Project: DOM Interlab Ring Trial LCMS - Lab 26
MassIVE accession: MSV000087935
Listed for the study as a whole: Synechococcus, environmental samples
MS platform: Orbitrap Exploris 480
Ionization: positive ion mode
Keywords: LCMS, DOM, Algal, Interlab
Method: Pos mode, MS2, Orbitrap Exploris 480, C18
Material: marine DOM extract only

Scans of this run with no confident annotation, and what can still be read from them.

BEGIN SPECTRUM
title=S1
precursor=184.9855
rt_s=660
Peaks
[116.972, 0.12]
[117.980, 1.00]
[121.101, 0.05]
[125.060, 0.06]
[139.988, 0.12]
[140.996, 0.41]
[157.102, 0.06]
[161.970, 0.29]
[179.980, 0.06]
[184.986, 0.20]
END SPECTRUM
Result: Reads as inorganic or metal-containing ion. Estimated probability 0.80.

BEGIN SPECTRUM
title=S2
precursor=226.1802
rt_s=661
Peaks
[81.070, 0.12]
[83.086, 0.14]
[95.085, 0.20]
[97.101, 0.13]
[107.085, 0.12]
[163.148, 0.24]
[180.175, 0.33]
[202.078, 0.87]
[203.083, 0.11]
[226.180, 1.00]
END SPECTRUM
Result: Ion formula C13H24NO2+; adduct and structure open. Estimated probability 0.99.
Peak formulas, by exact mass: 81.070 C6H9+ (loss of C7H15NO2); 83.086 C6H11+ (loss of C7H13NO2); 95.085 C7H11+ (loss of C6H13NO2); 97.101 C7H13+ (loss of C6H11NO2); 107.085 C8H11+ (loss of C5H13NO2); 163.148 C12H19+ (loss of CH5NO2); 180.175 C12H22N+ (loss of CH2O2); 226.180 precursor

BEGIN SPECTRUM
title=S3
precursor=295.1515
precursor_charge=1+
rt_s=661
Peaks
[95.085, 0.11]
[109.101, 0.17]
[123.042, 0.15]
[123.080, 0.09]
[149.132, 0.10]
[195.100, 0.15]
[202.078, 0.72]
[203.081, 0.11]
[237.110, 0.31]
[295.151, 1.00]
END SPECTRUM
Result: Reads as magnesium adduct ion (MgC16H24O2Na+). Estimated probability 0.56.

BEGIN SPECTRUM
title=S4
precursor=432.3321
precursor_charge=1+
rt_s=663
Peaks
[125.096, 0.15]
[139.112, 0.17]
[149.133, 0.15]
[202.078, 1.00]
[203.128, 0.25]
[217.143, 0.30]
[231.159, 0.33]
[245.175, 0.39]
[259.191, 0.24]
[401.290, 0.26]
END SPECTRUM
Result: Ion C23H46NO6+, likely [M+NH4]+ of C23H42O6; structure open. Estimated probability 0.91.
Peak formulas, by exact mass: 125.096 C8H13O+; 139.112 C9H15O+; 149.133 C11H17+; 203.128 C10H19O4+; 217.143 C11H21O4+; 231.159 C12H23O4+; 245.175 C13H25O4+ (loss of C10H21NO2); 259.191 C14H27O4+ (loss of C9H19NO2); 401.290 C22H41O6+ (loss of CH5N)

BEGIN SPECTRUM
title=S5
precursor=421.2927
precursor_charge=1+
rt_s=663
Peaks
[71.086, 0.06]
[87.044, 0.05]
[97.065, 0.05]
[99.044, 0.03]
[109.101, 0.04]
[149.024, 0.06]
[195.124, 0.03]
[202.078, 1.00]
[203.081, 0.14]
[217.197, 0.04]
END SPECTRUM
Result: Ion formula C23H42NaO5+; adduct and structure open. This ion alone may not settle the call.

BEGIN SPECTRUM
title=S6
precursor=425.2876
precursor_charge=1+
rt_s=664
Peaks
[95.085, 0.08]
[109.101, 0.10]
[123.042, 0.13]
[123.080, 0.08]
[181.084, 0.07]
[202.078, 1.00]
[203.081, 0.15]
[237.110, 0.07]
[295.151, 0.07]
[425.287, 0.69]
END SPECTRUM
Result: Low-mass fragments fit 109.101 C8H13+, 95.085 C7H11+. No formula scored well. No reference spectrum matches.

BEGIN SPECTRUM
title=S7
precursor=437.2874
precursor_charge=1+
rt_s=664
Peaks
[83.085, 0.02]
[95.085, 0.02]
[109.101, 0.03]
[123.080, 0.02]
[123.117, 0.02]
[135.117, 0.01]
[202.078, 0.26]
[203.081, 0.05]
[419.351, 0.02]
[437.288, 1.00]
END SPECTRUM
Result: Ion formula C23H42NaO6+; adduct and structure open. This ion alone may not settle the call.

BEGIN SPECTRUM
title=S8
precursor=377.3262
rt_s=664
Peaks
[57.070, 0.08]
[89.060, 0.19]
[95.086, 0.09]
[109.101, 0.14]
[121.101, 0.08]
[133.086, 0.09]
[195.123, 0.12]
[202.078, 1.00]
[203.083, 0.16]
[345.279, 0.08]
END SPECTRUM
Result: Ion C21H45O5+, likely [M+H]+ of C21H44O5; structure open.

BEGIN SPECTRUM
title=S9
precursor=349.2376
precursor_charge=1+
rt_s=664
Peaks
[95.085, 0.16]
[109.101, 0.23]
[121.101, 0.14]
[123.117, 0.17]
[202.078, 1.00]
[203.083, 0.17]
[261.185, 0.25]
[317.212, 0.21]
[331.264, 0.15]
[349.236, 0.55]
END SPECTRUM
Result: Neutral losses: CH4O to 317.212. Low-mass fragments fit 123.117 C9H15+, 121.101 C9H13+, 109.101 C8H13+, 95.085 C7H11+. No formula scored well. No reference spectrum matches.

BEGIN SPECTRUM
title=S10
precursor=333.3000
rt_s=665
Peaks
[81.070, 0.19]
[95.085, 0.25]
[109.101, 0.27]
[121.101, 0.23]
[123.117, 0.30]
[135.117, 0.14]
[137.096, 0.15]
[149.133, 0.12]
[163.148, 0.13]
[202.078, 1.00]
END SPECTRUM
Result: Best ion formula, uncertain: C19H41O4+. This ion alone may not settle the call. Estimated probability 0.79.
Peak formulas, by exact mass: 81.070 C6H9+; 95.085 C7H11+; 109.101 C8H13+; 121.101 C9H13+; 123.117 C9H15+; 135.117 C10H15+ (loss of C9H26O4); 137.096 C9H13O+ (loss of C10H28O3); 149.133 C11H17+ (loss of C8H24O4); 163.148 C12H19+ (loss of C7H22O4)

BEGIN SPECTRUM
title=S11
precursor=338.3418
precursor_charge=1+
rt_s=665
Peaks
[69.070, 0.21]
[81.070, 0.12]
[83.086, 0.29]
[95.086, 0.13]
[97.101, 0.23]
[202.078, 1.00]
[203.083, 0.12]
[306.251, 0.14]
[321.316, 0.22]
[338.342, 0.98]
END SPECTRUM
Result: Ion formula C22H44NO+; adduct and structure open. Estimated probability 0.99.
Peak formulas, by exact mass: 69.070 C5H9+; 81.070 C6H9+; 83.086 C6H11+; 95.086 C7H11+; 97.101 C7H13+; 321.316 C22H41O+ (loss of NH3); 338.342 precursor

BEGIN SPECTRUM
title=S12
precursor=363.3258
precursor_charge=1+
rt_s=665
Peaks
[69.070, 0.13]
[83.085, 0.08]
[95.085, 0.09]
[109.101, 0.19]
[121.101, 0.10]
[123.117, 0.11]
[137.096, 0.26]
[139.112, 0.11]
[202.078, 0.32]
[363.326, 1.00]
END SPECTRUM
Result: Best ion formula, uncertain: C24H43O2+. Estimated probability 0.75.
Peak formulas, by exact mass: 69.070 C5H9+; 83.085 C6H11+; 95.085 C7H11+; 109.101 C8H13+; 121.101 C9H13+; 123.117 C9H15+; 137.096 C9H13O+; 139.112 C9H15O+; 363.326 precursor

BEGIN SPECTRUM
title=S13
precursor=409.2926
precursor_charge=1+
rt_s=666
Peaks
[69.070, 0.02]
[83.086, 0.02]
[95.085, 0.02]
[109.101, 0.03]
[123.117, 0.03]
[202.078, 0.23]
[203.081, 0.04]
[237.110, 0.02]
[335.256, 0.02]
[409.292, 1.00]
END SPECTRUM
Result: Low-mass fragments fit 123.117 C9H15+, 109.101 C8H13+, 95.085 C7H11+, 83.086 C6H11+, 69.070 C5H9+. Candidate ion formulas, none certain: C22H42NaO5+ (82% of fragment height). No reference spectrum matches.

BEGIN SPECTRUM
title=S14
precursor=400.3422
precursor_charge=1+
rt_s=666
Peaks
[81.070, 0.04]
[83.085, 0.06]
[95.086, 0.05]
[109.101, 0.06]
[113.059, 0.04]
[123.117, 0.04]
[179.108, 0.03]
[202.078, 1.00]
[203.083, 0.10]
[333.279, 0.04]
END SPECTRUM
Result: Ion C23H46NO4+, likely [M+NH4]+ of C23H42O4; structure open.

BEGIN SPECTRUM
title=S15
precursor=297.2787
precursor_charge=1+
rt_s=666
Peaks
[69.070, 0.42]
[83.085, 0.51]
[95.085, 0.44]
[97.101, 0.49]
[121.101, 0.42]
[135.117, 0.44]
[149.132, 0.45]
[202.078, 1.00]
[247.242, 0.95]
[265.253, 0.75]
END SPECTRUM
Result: Ion C19H37O2+, likely [M+H]+ of C19H36O2; structure open. Estimated probability 0.85.
Peak formulas, by exact mass: 69.070 C5H9+; 83.085 C6H11+; 95.085 C7H11+; 97.101 C7H13+; 121.101 C9H13+ (loss of C10H24O2); 135.117 C10H15+ (loss of C9H22O2); 149.132 C11H17+ (loss of C8H20O2); 247.242 C18H31+ (loss of CH6O2); 265.253 C18H33O+ (loss of CH4O)

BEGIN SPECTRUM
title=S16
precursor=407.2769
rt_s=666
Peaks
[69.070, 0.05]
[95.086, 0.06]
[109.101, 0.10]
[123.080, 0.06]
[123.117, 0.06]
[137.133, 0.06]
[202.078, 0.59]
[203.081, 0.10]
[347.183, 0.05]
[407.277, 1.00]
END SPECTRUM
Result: Best ion formula, uncertain: C22H40NaO5+. This ion alone may not settle the call.

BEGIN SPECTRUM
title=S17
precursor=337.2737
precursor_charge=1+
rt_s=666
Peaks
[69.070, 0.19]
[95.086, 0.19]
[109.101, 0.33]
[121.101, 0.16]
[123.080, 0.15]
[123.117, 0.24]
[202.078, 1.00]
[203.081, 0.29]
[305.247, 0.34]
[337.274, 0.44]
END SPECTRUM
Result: Ion C21H37O3+, likely [M+H]+ of C21H36O3; structure open. Estimated probability 0.71.
Peak formulas, by exact mass: 69.070 C5H9+; 95.086 C7H11+; 109.101 C8H13+; 121.101 C9H13+; 123.117 C9H15+; 305.247 C20H33O2+ (loss of CH4O); 337.274 precursor

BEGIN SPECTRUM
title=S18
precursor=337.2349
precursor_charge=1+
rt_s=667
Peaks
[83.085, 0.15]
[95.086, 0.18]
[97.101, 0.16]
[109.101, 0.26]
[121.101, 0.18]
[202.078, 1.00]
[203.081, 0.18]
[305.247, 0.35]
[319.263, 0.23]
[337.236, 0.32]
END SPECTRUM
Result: Ion formula C18H34NaO4+; adduct and structure open. This ion alone may not settle the call.

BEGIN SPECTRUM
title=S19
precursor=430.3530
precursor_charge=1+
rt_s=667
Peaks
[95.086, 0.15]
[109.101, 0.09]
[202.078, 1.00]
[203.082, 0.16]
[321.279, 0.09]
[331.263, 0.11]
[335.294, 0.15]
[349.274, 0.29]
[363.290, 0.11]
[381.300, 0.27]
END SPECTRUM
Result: Ion C24H48NO5+, likely [M+NH4]+ of C24H44O5; structure open.

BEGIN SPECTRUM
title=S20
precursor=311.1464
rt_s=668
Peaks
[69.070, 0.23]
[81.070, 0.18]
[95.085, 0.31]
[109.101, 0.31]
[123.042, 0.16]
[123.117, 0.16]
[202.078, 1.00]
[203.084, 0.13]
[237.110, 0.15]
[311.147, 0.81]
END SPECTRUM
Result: Best ion formula, uncertain: C14H24NaO6+. Estimated probability 0.65.
Peak formulas, by exact mass: 69.070 C5H9+; 81.070 C6H9+; 95.085 C7H11+; 109.101 C8H13+; 123.042 C5H8NaO2+ (loss of C9H16O4); 123.117 C9H15+ (loss of C5H9NaO6); 237.110 C11H18NaO4+ (loss of C3H6O2); 311.147 precursor

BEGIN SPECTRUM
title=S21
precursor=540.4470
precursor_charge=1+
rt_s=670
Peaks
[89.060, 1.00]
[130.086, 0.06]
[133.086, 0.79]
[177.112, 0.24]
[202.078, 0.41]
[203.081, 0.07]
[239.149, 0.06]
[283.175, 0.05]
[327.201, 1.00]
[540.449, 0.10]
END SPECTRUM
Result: [M+NH4]+ of C28H58O8; a weak lead is CCCCCCCCCCCCCCOCCOCCOCCOCCOCCOCCOCCO or something close to it. Class: Organooxygen compounds. Estimated probability 0.59.
Peak formulas, by exact mass: 239.149 C10H23O6+; 283.175 C12H27O7+; 327.201 C14H31O8+; 540.449 precursor
Ranked candidates for C28H58O8 [M+NH4]+: CCCCCCCCCCCCCCOCCOCCOCCOCCOCCOCCOCCO 59%; other 41%

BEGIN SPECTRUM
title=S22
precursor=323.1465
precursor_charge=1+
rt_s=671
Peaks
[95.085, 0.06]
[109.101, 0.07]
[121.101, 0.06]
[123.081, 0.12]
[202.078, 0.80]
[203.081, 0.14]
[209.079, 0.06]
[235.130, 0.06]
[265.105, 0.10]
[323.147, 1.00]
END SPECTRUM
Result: Best ion formula, uncertain: C15H24NaO6+.

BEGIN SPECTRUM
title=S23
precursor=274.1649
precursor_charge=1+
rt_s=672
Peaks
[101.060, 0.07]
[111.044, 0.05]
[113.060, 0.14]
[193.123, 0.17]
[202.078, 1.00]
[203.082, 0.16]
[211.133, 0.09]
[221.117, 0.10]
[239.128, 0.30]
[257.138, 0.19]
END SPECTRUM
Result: Ion C13H24NO5+, likely [M+NH4]+ of C13H20O5; structure open.

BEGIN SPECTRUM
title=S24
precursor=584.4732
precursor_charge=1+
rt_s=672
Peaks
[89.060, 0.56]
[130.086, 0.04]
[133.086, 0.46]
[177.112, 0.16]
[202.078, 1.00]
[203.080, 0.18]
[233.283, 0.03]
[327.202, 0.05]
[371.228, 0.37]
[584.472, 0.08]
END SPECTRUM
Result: Ion C30H66NO9+, likely [M+NH4]+ of C30H62O9; structure open. Estimated probability 0.80.
Peak formulas, by exact mass: 89.060 C4H9O2+; 133.086 C6H13O3+; 177.112 C8H17O4+; 327.202 C14H31O8+; 371.228 C16H35O9+; 584.472 precursor
Ranked candidates for C30H62O9 [M+NH4]+: CCCCCCCCCCCCCCOCCOCCOCCOCCOCCOCCOCCOCCO 15%; CCCCCCCCCCCCC(C)OCCOCCOCCOCCOCCOCCOCCOCCO (in silico) 4%; other 81%

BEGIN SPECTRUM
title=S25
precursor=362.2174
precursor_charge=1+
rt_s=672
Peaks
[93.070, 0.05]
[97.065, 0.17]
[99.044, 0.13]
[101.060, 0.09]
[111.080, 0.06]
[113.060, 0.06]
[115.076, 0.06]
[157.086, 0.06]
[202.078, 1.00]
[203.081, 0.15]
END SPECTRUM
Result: Ion formula C17H32NO7+; adduct and structure open. This ion alone may not settle the call. Some main peaks are unassigned, so the spectrum may be mixed.

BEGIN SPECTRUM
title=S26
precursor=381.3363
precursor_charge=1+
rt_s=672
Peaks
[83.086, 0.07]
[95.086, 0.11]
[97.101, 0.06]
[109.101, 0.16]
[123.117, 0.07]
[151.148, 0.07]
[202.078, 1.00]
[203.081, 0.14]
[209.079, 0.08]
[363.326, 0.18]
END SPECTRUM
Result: Ion formula C24H45O3+; adduct and structure open.

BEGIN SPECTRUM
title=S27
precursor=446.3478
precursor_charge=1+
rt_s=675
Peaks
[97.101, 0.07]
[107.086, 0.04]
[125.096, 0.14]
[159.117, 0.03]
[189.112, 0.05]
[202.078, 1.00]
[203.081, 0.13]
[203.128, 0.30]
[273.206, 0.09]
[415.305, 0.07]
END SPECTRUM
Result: Best ion formula, uncertain: C24H48NO6+. This spectrum alone may not be enough to confirm it.

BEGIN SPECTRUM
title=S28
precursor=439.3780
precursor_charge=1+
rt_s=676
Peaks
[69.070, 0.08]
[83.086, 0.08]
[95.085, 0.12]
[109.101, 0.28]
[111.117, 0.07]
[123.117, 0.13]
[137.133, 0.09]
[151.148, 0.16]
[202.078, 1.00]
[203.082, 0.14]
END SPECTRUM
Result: Best ion formula, uncertain: C27H51O4+.

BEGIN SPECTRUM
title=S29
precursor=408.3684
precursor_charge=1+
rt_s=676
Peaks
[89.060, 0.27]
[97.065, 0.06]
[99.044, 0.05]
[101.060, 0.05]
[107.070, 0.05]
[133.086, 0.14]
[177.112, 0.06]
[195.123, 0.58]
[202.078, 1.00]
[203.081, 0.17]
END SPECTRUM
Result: Ion C22H50NO5+, likely [M+NH4]+ of C22H46O5; structure open.

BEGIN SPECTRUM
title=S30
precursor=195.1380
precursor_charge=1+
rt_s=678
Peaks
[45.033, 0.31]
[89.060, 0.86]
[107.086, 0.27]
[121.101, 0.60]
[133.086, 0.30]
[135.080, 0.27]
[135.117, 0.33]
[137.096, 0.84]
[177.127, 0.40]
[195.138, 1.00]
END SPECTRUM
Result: Ion C12H19O2+, likely [M+H]+ of C12H18O2; structure open. Estimated probability 0.87.
Peak formulas, by exact mass: 45.033 C2H5O+ (loss of C10H14O); 107.086 C8H11+ (loss of C4H8O2); 121.101 C9H13+ (loss of C3H6O2); 135.080 C9H11O+ (loss of C3H8O); 135.117 C10H15+ (loss of C2H4O2); 137.096 C9H13O+ (loss of C3H6O); 177.127 C12H17O+ (loss of H2O); 195.138 precursor

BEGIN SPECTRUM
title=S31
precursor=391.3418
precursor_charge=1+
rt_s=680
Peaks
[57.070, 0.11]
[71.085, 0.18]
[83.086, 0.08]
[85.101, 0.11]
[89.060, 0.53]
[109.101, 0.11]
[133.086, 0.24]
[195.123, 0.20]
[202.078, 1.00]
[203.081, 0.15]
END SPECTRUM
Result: Ion C22H47O5+, likely [M+H]+ of C22H46O5; structure open. Estimated probability 0.81.
Peak formulas, by exact mass: 57.070 C4H9+; 71.085 C5H11+; 83.086 C6H11+; 85.101 C6H13+; 109.101 C8H13+; 195.123 C8H19O5+ (loss of C14H28)
Ranked candidates for C22H46O5 [M+H]+: 2-[2-[2-(2-tetradecoxyethoxy)ethoxy]ethoxy]ethanol, CCCCCCCCCCCCCCOCCOCCOCCOCCO 16%; other 84%

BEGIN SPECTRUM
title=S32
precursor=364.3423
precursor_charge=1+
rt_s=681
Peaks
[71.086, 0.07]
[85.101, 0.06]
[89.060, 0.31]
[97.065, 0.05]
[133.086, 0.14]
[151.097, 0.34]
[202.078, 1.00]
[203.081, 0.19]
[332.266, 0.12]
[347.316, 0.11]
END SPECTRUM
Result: Best ion formula, uncertain: C20H46NO4+. Some main peaks are unassigned, so the spectrum may be mixed.

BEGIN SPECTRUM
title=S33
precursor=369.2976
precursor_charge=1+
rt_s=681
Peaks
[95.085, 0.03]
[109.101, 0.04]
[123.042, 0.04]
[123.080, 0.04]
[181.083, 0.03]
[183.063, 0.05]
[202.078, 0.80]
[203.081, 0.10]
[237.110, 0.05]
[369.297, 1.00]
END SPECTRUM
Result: Best ion formula, uncertain: C20H42NaO4+. This ion alone may not settle the call.

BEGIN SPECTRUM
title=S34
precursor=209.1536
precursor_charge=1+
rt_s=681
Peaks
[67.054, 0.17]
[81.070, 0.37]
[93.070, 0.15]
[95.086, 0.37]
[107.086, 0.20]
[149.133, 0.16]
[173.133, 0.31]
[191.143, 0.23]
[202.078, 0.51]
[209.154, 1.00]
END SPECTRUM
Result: Ion formula C13H21O2+; adduct and structure open. Estimated probability 1.00.
Peak formulas, by exact mass: 67.054 C5H7+ (loss of C8H14O2); 81.070 C6H9+ (loss of C7H12O2); 93.070 C7H9+ (loss of C6H12O2); 95.086 C7H11+ (loss of C6H10O2); 107.086 C8H11+ (loss of C5H10O2); 149.133 C11H17+ (loss of C2H4O2); 173.133 C13H17+ (loss of 2 H2O); 191.143 C13H19O+ (loss of H2O); 209.154 precursor
